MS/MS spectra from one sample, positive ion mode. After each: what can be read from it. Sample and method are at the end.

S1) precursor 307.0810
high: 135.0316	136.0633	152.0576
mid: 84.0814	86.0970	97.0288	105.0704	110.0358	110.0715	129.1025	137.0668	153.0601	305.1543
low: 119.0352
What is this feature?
Low-mass fragments fit 105.0704 C8H9+, 86.0970 C5H12N+, 84.0814 C5H10N+. Ranked ion formulas (unconfirmed): C9H16N4O6P+ (score 0.08, explains 91%). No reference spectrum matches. Retention time: 0.8 min.

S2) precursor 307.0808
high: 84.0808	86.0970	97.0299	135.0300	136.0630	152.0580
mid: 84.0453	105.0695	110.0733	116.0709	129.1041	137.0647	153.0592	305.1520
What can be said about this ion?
Low-mass fragments fit 116.0709 C5H10NO2+, 105.0695 C8H9+, 86.0970 C5H12N+, 84.0808 C5H10N+, 84.0453 C4H6NO+. Often a marker: 86.0970 (leucine or isoleucine immonium), 84.0808 (lysine or pipecolate immonium); isomers are possible. Formula: undetermined. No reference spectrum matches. Retention time: 0.8 min.

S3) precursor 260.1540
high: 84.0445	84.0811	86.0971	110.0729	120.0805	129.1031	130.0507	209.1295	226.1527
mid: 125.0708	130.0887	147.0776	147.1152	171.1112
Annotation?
Low-mass fragments fit 129.1031 C6H13N2O+, 86.0971 C5H12N+, 84.0811 C5H10N+, 84.0445 C4H6NO+. Often a marker: 86.0971 (leucine or isoleucine immonium), 84.0811 (lysine or pipecolate immonium), 84.0445 (glutamate or glutamine fragment); isomers are possible. Formula: undetermined. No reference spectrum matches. Retention time: 0.8 min.

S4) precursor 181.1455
high: 112.0869 [C5H10N3+ (C4H7N lost)]	123.0797 [C6H9N3+•]	181.1436 [C9H17N4+ (precursor)]
mid: 84.0811 [C5H10N+ (C4H7N3 lost)]	97.9709	98.0952	113.0913	120.0785	123.0424	129.0921	130.0643	141.9580	153.1379	159.9683
Which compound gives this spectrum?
Best ion formula, uncertain: C9H17N4+. (p = 0.58). Retention time: 0.8 min.
Possible structures for C9H17N4 [M]+ (probability): C=CC[N+]12CN3CN(CN(C3)C1)C2: 0.29; other: 0.71

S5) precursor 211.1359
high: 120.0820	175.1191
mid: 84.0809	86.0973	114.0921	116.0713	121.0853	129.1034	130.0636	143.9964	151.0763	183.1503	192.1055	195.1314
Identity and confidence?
Formula: undetermined. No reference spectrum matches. Retention time: 0.8 min.

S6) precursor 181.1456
high: 112.0874 [C5H10N3+ (C4H7N lost)]	181.1463 [C9H17N4+ (precursor)]
mid: 83.0589	86.0966 [C5H12N+ (C4H5N3 lost)]	110.0713 [C5H8N3+ (C4H9N lost)]	123.0437	123.0808	129.1027	130.0647	153.1388	159.9692	162.0921	164.1239	168.0414
Annotation?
Best ion formula, uncertain: C9H17N4+. (p = 0.58). Retention time: 0.8 min.

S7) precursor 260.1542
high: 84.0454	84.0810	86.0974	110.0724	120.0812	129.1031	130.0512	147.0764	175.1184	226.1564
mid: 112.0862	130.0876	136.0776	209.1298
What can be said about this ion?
Low-mass fragments fit 129.1031 C6H13N2O+, 86.0974 C5H12N+, 84.0810 C5H10N+, 84.0454 C4H6NO+. Often a marker: 86.0974 (leucine or isoleucine immonium), 84.0810 (lysine or pipecolate immonium), 84.0454 (glutamate or glutamine fragment); isomers are possible. Formula: undetermined. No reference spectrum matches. Retention time: 0.8 min.

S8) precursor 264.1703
high: 84.0440 [C4H6NO+]	84.0810 [C5H10N+]	86.0968 [C5H12N+]	110.0726	129.1042	175.1196	187.1072	264.1690 [C12H23N3NaO2+ (precursor)]
mid: 85.0838	91.0535 [C7H7+]	115.0890	120.0824	130.1003	136.0788
Which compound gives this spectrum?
Best ion formula, uncertain: C12H23N3NaO2+. This ion alone may not settle the call. (p = 0.81). Retention time: 0.8 min.

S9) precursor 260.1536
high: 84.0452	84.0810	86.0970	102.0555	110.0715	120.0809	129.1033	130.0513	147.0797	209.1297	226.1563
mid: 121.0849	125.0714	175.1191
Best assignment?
Low-mass fragments fit 129.1033 C6H13N2O+, 125.0714 C6H9N2O+, 86.0970 C5H12N+, 84.0810 C5H10N+, 84.0452 C4H6NO+. Often a marker: 86.0970 (leucine or isoleucine immonium), 84.0810 (lysine or pipecolate immonium), 84.0452 (glutamate or glutamine fragment); isomers are possible. Formula: undetermined. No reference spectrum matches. Retention time: 0.8 min.

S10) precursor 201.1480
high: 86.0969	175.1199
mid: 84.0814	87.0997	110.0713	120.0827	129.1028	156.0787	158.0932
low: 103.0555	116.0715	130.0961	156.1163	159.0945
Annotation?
Low-mass fragments fit 129.1028 C6H13N2O+. Formula: undetermined. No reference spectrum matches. Retention time: 0.8 min.

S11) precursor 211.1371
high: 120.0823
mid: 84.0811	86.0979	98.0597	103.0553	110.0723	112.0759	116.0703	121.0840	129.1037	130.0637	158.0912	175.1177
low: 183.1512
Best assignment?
Formula: undetermined. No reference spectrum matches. Retention time: 0.8 min.

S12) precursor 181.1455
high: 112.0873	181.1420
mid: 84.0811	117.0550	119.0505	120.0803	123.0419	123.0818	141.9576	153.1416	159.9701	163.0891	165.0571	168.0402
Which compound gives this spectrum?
Low-mass fragments fit 120.0803 C8H10N+, 84.0811 C5H10N+. Often a marker: 84.0811 (lysine or pipecolate immonium); isomers are possible. Formula: undetermined. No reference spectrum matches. Retention time: 0.8 min.

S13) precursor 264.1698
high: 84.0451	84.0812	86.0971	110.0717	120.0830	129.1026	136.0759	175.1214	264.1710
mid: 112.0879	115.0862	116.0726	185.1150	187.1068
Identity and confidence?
Low-mass fragments fit 115.0862 C5H11N2O+, 86.0971 C5H12N+, 84.0812 C5H10N+, 84.0451 C4H6NO+. Often a marker: 86.0971 (leucine or isoleucine immonium), 84.0812 (lysine or pipecolate immonium), 84.0451 (glutamate or glutamine fragment); isomers are possible. Formula: undetermined. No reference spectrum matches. Retention time: 0.8 min.

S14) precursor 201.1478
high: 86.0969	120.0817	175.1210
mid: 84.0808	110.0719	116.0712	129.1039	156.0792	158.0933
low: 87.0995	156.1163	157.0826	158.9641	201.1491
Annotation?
Formula: undetermined. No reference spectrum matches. Retention time: 0.8 min.

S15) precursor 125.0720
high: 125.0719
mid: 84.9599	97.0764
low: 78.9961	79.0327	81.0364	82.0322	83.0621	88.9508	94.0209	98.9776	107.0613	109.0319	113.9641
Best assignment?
The ion is C6H9N2O+. This scan alone may not settle the call. Retention time: 0.8 min.

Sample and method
Organism: Eggerthella lenta
Mass spectrometer: maXis
Study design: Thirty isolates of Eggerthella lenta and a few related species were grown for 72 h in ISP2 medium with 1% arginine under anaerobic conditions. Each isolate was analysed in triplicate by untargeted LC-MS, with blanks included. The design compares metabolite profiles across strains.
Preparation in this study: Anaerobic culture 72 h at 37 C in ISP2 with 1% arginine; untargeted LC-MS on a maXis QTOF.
Setting: anaerobic, 37 C
Strain: A2
Medium: ISP2 with 1% arginine
Method: maXis
Time: 72 h
Project: UCSF E lenta cultures of 30 isolates
Accession: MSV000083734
